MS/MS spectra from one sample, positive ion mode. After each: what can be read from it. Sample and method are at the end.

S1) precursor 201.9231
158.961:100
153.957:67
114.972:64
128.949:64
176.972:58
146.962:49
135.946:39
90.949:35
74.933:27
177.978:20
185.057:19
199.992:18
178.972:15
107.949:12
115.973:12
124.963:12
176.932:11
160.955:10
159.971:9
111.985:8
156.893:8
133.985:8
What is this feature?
Likely inorganic or metal-containing ion. A better scan would help confirm this. Retention 900 s.

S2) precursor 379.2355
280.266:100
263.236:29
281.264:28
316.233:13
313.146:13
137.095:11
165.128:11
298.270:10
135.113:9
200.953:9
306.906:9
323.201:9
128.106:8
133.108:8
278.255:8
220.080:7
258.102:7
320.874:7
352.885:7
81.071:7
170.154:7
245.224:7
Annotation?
By mass alone: 81.071 C6H9+. No confident formula. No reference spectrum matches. Retention 546 s.

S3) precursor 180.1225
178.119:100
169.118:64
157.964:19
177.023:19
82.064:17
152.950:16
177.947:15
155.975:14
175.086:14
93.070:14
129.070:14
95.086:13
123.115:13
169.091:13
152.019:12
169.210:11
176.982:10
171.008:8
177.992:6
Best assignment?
No confident formula. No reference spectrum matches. Retention 521 s.

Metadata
Species: Citrus sinensis
MS platform: maXis 4G
Preparation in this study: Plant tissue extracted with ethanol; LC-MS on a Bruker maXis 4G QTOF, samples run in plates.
Strain: Parson Brown
Genotype: rootstock: Sour Orange
Health: Sick
Material: Budwood
Hlb disease rating: 3
Dataset: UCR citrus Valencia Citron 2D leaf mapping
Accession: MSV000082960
